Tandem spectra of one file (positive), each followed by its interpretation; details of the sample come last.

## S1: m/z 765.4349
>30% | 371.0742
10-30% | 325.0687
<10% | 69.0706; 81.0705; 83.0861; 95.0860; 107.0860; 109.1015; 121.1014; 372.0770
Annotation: Fragments with one fitting formula: 109.1015 C8H13+, 95.0860 C7H11+, 83.0861 C6H11+, 81.0705 C6H9+. RT 617 s.

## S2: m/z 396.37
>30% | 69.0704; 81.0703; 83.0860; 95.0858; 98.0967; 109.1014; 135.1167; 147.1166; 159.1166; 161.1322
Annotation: Fragments with one fitting formula: 161.1322 C12H17+, 159.1166 C12H15+, 147.1166 C11H15+, 109.1014 C8H13+, 98.0967 C6H12N+, 95.0858 C7H11+, 83.0860 C6H11+, 81.0703 C6H9+, 69.0704 C5H9+. RT 602 s.

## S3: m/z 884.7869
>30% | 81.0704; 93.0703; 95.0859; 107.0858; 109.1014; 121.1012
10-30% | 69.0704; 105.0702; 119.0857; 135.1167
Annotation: Fragments with one fitting formula: 119.0857 C9H11+, 109.1014 C8H13+, 107.0858 C8H11+, 105.0702 C8H9+, 95.0859 C7H11+, 93.0703 C7H9+, 81.0704 C6H9+, 69.0704 C5H9+. RT 656 s.

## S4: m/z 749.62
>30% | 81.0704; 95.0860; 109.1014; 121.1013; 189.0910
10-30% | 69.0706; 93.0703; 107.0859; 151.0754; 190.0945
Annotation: Fragments with one fitting formula: 109.1014 C8H13+, 107.0859 C8H11+, 95.0860 C7H11+, 93.0703 C7H9+, 81.0704 C6H9+, 69.0706 C5H9+. RT 632 s.

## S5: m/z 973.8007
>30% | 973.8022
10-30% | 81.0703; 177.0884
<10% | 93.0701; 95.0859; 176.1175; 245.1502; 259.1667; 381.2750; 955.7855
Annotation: Fragments with one fitting formula: 95.0859 C7H11+, 93.0701 C7H9+, 81.0703 C6H9+. RT 616 s.

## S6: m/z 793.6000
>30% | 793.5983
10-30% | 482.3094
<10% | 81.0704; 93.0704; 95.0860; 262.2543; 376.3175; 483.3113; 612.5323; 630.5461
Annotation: Likely the lipid HexCer 38:2;O3 (C44H83NO9, [M+Na]+). The selected precursor is its M+1 isotope peak. RT 618 s.

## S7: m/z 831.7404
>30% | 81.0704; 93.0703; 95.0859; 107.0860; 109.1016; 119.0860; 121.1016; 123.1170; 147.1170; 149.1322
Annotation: Fragments with one fitting formula: 149.1322 C11H17+, 147.1170 C11H15+, 123.1170 C9H15+, 119.0860 C9H11+, 109.1016 C8H13+, 107.0860 C8H11+, 95.0859 C7H11+, 93.0703 C7H9+, 81.0704 C6H9+. RT 660 s.

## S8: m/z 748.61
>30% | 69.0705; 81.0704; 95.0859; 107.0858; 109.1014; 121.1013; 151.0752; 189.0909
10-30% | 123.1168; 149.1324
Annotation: Fragments with one fitting formula: 149.1324 C11H17+, 123.1168 C9H15+, 109.1014 C8H13+, 107.0858 C8H11+, 95.0859 C7H11+, 81.0704 C6H9+, 69.0705 C5H9+. RT 634 s.

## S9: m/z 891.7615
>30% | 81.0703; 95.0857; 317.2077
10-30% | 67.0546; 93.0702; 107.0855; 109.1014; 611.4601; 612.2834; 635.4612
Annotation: Fragments with one fitting formula: 109.1014 C8H13+, 107.0855 C8H11+, 95.0857 C7H11+, 93.0702 C7H9+, 81.0703 C6H9+, 67.0546 C5H7+. RT 612 s.

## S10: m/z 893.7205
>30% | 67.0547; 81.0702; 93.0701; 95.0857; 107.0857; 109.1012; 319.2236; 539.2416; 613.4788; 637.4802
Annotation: Fragments with one fitting formula: 109.1012 C8H13+, 107.0857 C8H11+, 95.0857 C7H11+, 93.0701 C7H9+, 81.0702 C6H9+, 67.0547 C5H7+. RT 613 s.

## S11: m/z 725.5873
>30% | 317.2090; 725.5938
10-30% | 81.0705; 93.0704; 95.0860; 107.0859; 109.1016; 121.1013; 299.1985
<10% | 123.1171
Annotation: Fragments with one fitting formula: 123.1171 C9H15+, 109.1016 C8H13+, 107.0859 C8H11+, 95.0860 C7H11+, 93.0704 C7H9+, 81.0705 C6H9+. RT 659 s.

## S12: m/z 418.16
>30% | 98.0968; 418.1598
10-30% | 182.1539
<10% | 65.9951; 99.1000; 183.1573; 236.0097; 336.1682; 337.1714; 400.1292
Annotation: Tentatively CC(C)CC(=O)N1CCCC(COc2cccc3c2C(N)=NS(=O)(=O)N3)C1 (C18H26N4O4S, [M+Na]+). The selected precursor is its M+1 isotope peak. RT 614 s.

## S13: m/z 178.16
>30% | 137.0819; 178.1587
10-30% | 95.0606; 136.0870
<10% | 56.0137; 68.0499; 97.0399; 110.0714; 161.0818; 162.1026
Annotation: Fragments with one fitting formula: 68.0499 C4H6N+. RT 645 s.

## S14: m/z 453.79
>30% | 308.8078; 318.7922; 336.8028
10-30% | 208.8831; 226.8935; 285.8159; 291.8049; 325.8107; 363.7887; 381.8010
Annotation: Reads as inorganic or metal-containing ion. RT 654 s.

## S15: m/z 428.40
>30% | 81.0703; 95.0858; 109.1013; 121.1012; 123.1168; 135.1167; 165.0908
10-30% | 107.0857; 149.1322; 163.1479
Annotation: Fragments with one fitting formula: 163.1479 C12H19+, 149.1322 C11H17+, 123.1168 C9H15+, 109.1013 C8H13+, 107.0857 C8H11+, 95.0858 C7H11+, 81.0703 C6H9+. RT 612 s.

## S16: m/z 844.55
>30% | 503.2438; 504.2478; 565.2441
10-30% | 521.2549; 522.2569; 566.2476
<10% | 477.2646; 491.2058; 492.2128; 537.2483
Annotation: Best ion formula, uncertain: C53H71N4O5+. The selected precursor is its M+1 isotope peak. RT 655 s.

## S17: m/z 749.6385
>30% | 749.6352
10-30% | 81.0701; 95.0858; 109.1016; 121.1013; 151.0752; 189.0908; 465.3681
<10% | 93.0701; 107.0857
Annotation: Fragments with one fitting formula: 109.1016 C8H13+, 107.0857 C8H11+, 95.0858 C7H11+, 93.0701 C7H9+, 81.0701 C6H9+. RT 655 s.

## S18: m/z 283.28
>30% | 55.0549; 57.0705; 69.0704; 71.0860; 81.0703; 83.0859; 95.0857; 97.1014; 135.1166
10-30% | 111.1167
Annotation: Fragments with one fitting formula: 83.0859 C6H11+, 81.0703 C6H9+, 71.0860 C5H11+, 69.0704 C5H9+, 57.0705 C4H9+, 55.0549 C4H7+. RT 641 s.

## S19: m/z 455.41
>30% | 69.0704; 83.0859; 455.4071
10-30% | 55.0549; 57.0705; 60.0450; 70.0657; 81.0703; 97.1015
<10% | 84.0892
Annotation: Fragments with one fitting formula: 97.1015 C7H13+, 83.0859 C6H11+, 81.0703 C6H9+, 70.0657 C4H8N+, 69.0704 C5H9+, 60.0450 C2H6NO+, 57.0705 C4H9+, 55.0549 C4H7+. RT 601 s.

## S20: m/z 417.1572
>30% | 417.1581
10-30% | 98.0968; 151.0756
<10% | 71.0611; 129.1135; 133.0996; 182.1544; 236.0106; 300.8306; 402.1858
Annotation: Fragments with one fitting formula: 129.1135 C5H13N4+, 98.0968 C6H12N+, 71.0611 C3H7N2+. RT 633 s.

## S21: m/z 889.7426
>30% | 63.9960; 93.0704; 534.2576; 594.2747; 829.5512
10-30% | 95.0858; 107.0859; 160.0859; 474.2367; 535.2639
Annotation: Fragments with one fitting formula: 107.0859 C8H11+, 95.0858 C7H11+, 93.0704 C7H9+. RT 650 s.

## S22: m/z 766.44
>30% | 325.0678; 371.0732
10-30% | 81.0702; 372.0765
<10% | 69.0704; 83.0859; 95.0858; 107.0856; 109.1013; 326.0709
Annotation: Fragments with one fitting formula: 109.1013 C8H13+, 107.0856 C8H11+, 95.0858 C7H11+, 83.0859 C6H11+, 81.0702 C6H9+. RT 619 s.

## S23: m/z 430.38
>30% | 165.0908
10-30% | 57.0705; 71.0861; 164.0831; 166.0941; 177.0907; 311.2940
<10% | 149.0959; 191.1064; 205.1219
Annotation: Fragments with one fitting formula: 71.0861 C5H11+, 57.0705 C4H9+. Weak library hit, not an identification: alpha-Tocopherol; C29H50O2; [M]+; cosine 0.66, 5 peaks. RT 641 s.

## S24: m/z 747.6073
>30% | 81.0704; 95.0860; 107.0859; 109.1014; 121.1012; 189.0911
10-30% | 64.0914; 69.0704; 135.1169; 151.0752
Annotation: Fragments with one fitting formula: 109.1014 C8H13+, 107.0859 C8H11+, 95.0860 C7H11+, 81.0704 C6H9+, 69.0704 C5H9+. RT 636 s.

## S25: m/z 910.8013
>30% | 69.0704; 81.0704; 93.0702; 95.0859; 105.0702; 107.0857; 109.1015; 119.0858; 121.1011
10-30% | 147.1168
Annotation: Fragments with one fitting formula: 147.1168 C11H15+, 119.0858 C9H11+, 109.1015 C8H13+, 107.0857 C8H11+, 105.0702 C8H9+, 95.0859 C7H11+, 93.0702 C7H9+, 81.0704 C6H9+, 69.0704 C5H9+. RT 657 s.

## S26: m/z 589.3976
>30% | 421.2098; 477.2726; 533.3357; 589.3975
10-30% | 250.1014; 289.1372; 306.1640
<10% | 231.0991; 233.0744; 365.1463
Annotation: Unassigned. RT 599 s.

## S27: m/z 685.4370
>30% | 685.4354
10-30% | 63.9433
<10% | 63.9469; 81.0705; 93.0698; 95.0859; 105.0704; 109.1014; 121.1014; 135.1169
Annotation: Fragments with one fitting formula: 109.1014 C8H13+, 105.0704 C8H9+, 95.0859 C7H11+, 93.0698 C7H9+, 81.0705 C6H9+. RT 600 s.

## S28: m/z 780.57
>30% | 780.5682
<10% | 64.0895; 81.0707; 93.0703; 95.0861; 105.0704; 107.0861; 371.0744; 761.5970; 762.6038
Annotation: Fragments with one fitting formula: 107.0861 C8H11+, 105.0704 C8H9+, 95.0861 C7H11+, 93.0703 C7H9+, 81.0707 C6H9+. RT 616 s.

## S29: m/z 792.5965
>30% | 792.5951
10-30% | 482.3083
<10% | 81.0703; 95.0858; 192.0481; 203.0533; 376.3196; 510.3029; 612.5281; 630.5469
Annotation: Fragments with one fitting formula: 95.0858 C7H11+, 81.0703 C6H9+. RT 614 s.

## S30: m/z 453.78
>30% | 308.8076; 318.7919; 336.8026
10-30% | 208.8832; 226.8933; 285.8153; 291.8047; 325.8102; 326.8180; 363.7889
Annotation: Reads as inorganic or metal-containing ion. RT 639 s.

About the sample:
Species: Euphorbiaceae
Mass spectrometer: Q-Exactive Plus
Preparation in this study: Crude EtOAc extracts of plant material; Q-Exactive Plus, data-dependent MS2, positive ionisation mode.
Setting: New Caledonia
Method: Q-Exactive Plus, ddMS2, positive mode
Extract: ethyl acetate
Material: plant crude extract
Title: New Caledonian Euphorbiaceae part1
MassIVE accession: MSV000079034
